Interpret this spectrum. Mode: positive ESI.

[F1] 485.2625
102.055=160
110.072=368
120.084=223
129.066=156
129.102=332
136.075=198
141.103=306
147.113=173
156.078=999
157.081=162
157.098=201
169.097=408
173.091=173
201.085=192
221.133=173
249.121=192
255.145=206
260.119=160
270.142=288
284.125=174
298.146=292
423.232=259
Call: Small ions: 147.113 C6H15N2O2+, 102.055 C4H8NO2+. It comes off at 3.2 min.

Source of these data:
Organism: Homo sapiens
Mass spectrometer: maXis
Run details: material: gastrointestinal mucosal biopsy or stool; method: aqueous extract, maXis
Study: Human dataset
